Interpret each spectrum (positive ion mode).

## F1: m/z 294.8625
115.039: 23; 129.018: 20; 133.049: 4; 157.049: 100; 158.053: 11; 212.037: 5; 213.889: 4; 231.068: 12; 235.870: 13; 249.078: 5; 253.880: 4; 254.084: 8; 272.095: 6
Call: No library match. Formula: undetermined. RT 18 s.

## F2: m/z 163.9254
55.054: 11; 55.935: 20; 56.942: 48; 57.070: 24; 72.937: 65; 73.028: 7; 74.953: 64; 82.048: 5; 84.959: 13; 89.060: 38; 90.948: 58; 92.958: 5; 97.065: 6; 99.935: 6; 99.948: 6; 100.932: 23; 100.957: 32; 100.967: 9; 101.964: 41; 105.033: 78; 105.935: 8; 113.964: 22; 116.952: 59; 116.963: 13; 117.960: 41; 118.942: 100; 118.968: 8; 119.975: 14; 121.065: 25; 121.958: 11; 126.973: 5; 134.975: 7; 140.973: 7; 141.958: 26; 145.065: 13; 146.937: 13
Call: Reads as inorganic or metal-containing ion. Confidence 0.65. RT 26 s.

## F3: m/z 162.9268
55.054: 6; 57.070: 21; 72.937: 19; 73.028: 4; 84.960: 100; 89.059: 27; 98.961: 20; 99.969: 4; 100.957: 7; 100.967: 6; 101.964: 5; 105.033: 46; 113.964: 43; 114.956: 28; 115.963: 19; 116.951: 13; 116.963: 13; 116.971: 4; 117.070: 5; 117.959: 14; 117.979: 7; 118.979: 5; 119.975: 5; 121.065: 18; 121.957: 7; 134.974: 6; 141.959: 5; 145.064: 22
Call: Reads as inorganic or metal-containing ion. Confidence 0.80. RT 26 s.

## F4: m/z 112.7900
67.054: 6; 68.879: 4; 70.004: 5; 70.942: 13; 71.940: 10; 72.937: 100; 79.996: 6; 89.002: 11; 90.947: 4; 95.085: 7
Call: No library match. Formula: undetermined. RT 50 s.

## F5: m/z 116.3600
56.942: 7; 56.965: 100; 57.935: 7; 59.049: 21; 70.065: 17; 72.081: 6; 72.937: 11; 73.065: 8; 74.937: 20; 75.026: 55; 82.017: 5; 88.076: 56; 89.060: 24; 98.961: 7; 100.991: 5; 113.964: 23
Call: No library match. Formula: undetermined. RT 50 s.

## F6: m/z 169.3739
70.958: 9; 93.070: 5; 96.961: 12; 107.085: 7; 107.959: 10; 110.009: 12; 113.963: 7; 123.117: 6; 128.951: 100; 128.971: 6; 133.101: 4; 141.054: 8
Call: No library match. Formula: undetermined. RT 51 s.

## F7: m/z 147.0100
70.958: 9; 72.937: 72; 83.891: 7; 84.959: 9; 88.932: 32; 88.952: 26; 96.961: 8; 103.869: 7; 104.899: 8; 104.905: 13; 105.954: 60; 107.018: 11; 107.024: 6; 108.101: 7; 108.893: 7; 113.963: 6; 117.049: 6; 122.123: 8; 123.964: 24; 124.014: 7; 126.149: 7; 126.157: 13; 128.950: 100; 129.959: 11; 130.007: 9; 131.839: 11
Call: Reads as inorganic or metal-containing ion. Confidence 0.80. RT 51 s.

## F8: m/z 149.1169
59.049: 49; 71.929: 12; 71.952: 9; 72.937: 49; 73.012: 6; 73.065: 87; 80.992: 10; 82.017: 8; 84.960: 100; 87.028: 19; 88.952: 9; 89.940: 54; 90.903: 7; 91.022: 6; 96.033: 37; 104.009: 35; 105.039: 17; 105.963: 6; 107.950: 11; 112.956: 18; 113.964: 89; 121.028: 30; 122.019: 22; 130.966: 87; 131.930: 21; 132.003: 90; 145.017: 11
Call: Ion C7H17O3+, likely [M+H]+ of C7H16O3; structure open. Some main peaks are unassigned, so the spectrum may be mixed. RT 53 s.

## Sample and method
Organisms in the study include: Bacteria, Fungi
Instrument: Q Exactive Plus
Run details: material: wood shavings extract; method: reverse phase LC-MS/MS, Q Exactive Plus; extract: 50% methanol soak
Study: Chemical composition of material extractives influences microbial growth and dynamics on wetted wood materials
